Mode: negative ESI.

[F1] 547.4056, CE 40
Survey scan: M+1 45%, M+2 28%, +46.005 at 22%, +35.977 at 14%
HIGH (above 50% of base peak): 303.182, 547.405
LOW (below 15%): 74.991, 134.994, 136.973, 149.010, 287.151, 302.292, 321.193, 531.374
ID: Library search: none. Ranked ion formulas (unconfirmed): C30H59O6S-, score 0.82. If C30H59O6S-: main product ions: 303.182 C15H27O6-, 287.151 C14H23O6-, 134.994 C3H3O6-. It comes off at 937 s.

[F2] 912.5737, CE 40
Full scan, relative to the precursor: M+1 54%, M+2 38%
HIGH (above 50% of base peak): 303.233 [C20H31O2-], 838.535
MID (15-50%): 78.959 [O3P-], 193.087 [C11H13O3-], 302.304, 327.235 [C22H31O2-], 364.320, 852.587
ID: Probably PC 42:10, C50H80NO8P, as [M+CH3COO]-. Estimated probability 0.79. It comes off at 938 s.

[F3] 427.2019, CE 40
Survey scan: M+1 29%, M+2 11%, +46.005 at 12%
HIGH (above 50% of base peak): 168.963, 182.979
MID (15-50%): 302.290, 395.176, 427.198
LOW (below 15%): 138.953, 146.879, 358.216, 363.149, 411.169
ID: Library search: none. Ranked ion formulas (unconfirmed): C18H35O9S-, score 0.15. Losses from the precursor: CH4O to 395.176. It comes off at 938 s.

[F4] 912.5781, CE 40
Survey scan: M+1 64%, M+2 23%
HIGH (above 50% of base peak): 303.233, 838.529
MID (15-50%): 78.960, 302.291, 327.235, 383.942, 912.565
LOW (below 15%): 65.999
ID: Tentative composition C52H83NO10P-. A better scan would help confirm this. It comes off at 938 s.

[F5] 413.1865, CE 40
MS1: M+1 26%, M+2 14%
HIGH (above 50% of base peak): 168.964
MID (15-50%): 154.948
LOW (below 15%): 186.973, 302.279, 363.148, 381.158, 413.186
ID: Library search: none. Ranked ion formulas (unconfirmed): C17H33O9S-, score 0.09. It comes off at 939 s.

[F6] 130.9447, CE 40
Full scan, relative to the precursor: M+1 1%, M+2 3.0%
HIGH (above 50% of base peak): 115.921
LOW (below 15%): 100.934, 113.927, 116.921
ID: Likely inorganic or metal-containing ion. Estimated probability 0.80. It comes off at 940 s.

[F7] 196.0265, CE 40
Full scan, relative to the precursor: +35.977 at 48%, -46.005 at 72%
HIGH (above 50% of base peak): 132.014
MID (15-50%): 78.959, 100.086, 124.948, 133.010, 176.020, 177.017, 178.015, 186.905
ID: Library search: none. No formula scored well. Losses from the precursor: H2O to 178.015, HF to 176.020. It comes off at 941 s.

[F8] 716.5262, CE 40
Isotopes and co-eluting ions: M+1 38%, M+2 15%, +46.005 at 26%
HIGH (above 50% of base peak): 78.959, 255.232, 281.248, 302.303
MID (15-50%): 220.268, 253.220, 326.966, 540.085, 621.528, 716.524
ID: Composition C39H75NO8P-; not identified further. A better scan would help confirm this. It comes off at 942 s.

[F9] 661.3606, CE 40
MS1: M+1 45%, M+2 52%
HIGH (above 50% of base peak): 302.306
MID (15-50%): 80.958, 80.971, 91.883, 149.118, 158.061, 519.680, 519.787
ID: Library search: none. No formula scored well. It comes off at 942 s.

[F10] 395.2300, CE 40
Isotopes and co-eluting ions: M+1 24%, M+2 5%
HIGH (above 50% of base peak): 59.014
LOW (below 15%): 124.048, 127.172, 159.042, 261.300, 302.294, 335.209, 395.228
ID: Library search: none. Ranked ion formulas (unconfirmed): C18H35O9-, score 0.74. If C18H35O9-: fragment formulas: 335.209 C16H31O7-, 59.014 C2H3O2-. It comes off at 942 s.

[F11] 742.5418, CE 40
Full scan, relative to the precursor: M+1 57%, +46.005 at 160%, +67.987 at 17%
HIGH (above 50% of base peak): 281.250 [C18H33O2-]
MID (15-50%): 742.538 [C41H77NO8P- precursor]
LOW (below 15%): 62.909, 81.028, 91.893, 302.279, 403.268, 557.459 [C36H61O4-]
ID: Likely formula C41H78NO8P ([M-H]-, ion C41H77NO8P-). Estimated probability 0.95. It comes off at 942 s.

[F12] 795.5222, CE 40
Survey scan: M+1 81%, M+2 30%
HIGH (above 50% of base peak): 302.298 [C22H38-•]
MID (15-50%): 78.959 [O3P-], 95.862, 97.085, 102.954, 188.092, 253.212, 281.249 [C18H33O2-], 303.233, 795.517 [C44H76O10P- precursor]
ID: Tentative composition C44H76O10P-. It comes off at 943 s.

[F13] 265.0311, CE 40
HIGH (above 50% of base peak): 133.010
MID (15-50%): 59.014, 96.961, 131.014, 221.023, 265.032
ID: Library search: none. Ranked ion formulas (unconfirmed): C10H7FN4O2P-, score 0.21. The spectrum may be mixed. It comes off at 944 s.

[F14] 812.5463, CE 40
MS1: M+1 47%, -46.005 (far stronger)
HIGH (above 50% of base peak): 59.014 [C2H3O2-], 78.959 [O3P-], 183.850, 283.265 [C18H35O2-], 557.244, 587.259
MID (15-50%): 117.018, 152.996 [C3H6O5P-], 181.792
ID: Tentative composition C44H79NO10P-. Class: Glycerophospholipids. Estimated probability 0.84. It comes off at 945 s.

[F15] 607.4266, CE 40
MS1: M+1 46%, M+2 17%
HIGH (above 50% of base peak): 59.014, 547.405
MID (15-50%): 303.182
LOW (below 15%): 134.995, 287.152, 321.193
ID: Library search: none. No formula scored well. Losses from the precursor: C2H4O2 to 547.405. It comes off at 945 s.

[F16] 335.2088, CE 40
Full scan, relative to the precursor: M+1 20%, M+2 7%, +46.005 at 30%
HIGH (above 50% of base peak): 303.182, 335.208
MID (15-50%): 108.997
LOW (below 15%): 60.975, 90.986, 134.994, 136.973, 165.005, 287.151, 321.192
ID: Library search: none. Ranked ion formulas (unconfirmed): C16H31O7-, score 0.82. Top candidate: [M-H]- of C16H32O7. If C16H31O7-: fragment formulas: 321.192 C15H29O7-, 303.182 C15H27O6-, 287.151 C14H23O6-, 165.005 C4H5O7-, 136.973 C2HO7-, 134.994 C3H3O6-. Losses from the precursor: CH4O to 303.182. It comes off at 946 s.

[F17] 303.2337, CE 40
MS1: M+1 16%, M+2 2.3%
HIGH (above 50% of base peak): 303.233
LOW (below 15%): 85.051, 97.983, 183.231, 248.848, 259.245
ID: Tentative composition C20H31O2-. May be an in-source fragment. It comes off at 946 s.

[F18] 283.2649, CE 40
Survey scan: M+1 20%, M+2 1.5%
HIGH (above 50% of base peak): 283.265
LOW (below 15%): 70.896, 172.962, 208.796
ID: Composition C18H35O2-; not identified further. May be an in-source fragment. It comes off at 947 s.

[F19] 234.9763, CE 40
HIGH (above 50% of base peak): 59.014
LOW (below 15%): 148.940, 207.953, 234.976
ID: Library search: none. Ranked ion formulas (unconfirmed): C6H4ClN2O6-, score 0.12. It comes off at 947 s.

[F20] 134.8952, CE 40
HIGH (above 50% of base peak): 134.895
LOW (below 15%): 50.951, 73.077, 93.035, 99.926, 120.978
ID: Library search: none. No formula scored well. It comes off at 947 s.

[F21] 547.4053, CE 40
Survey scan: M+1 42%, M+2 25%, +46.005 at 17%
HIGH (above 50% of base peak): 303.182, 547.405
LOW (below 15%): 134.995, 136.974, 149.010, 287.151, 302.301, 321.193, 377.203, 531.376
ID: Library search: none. Ranked ion formulas (unconfirmed): C30H59O6S-, score 0.34. It comes off at 948 s.

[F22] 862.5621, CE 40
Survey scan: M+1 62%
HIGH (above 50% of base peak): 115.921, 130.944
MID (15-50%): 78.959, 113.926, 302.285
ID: Composition C48H81NO10P-; not identified further. A better scan would help confirm this. Some main peaks are unassigned, so the spectrum may be mixed. It comes off at 948 s.

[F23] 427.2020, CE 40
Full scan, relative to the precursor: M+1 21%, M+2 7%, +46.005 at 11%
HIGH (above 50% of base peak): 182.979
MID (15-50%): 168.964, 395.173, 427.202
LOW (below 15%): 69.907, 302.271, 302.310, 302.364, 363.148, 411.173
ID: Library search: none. Ranked ion formulas (unconfirmed): C18H35O9S-, score 0.31. It comes off at 949 s.

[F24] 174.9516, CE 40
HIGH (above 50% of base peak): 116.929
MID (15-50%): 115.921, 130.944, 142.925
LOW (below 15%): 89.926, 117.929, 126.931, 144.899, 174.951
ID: Likely inorganic or metal-containing ion. Estimated probability 0.80. It comes off at 950 s.

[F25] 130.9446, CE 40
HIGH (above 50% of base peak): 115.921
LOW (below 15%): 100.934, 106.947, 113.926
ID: Likely inorganic or metal-containing ion. Estimated probability 0.80. It comes off at 951 s.

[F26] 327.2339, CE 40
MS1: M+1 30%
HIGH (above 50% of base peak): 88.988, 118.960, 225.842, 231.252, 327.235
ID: Tentative composition C22H31O2-. May be an in-source fragment. Some main peaks are unassigned, so the spectrum may be mixed. It comes off at 951 s.

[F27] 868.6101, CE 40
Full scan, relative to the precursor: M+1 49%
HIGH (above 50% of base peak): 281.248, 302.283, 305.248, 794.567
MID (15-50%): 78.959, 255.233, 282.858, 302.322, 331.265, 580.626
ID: A weak lead: PC 38:4, C46H84NO8P, [M+CH3COO]-. It comes off at 952 s.

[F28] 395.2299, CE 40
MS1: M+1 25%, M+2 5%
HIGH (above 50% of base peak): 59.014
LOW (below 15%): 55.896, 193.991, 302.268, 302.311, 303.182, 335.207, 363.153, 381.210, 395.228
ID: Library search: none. Ranked ion formulas (unconfirmed): C18H35O9-, score 0.56. If C18H35O9-: assigned ions: 303.182 C15H27O6-, 59.014 C2H3O2-. It comes off at 953 s.

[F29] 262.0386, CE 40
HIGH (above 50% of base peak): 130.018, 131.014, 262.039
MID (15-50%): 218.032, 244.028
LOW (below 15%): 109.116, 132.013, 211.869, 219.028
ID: Likely metal adduct ion. Estimated probability 0.60. It comes off at 953 s.

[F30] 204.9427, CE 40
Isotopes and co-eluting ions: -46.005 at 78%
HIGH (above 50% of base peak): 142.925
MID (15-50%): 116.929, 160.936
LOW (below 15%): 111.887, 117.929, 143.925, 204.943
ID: Likely inorganic or metal-containing ion. Estimated probability 0.80. It comes off at 953 s.

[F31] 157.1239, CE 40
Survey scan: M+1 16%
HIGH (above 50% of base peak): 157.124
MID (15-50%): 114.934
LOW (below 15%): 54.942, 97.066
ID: Composition C9H17O2-; not identified further. It comes off at 955 s.

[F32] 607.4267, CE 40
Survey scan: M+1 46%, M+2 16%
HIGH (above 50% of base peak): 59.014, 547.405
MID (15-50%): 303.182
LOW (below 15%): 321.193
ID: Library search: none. Ranked ion formulas (unconfirmed): C32H63O8S-, score 0.88. If C32H63O8S-: peaks explained: 547.405 C30H59O6S-, 321.193 C15H29O7-, 303.182 C15H27O6-, 59.014 C2H3O2-. Losses from the precursor: C2H4O2 to 547.405. It comes off at 955 s.

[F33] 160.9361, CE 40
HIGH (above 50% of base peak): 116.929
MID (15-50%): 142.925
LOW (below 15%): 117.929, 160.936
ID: Likely inorganic or metal-containing ion. Estimated probability 0.80. It comes off at 956 s.

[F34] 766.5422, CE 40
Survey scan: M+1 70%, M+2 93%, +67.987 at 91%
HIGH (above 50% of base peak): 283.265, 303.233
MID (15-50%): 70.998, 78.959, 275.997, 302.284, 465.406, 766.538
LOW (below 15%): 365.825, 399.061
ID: Composition C43H77NO8P-; not identified further. It comes off at 956 s.

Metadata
Sample origin: Mus musculus
MS platform: Thermo Q Exactive HF hybrid Orbitrap
Strain: C57 (wild-type control for Shank3b)
Material: anterior cingulate cortex
Genotype: wild type
Sample metadata: treatment: WT; chromatography: Reversed phase; Thermo Hypersil GOLD aQ (100 x 2.1mm,1.9um); sample source: Anterior Cingulate Cortex
Title: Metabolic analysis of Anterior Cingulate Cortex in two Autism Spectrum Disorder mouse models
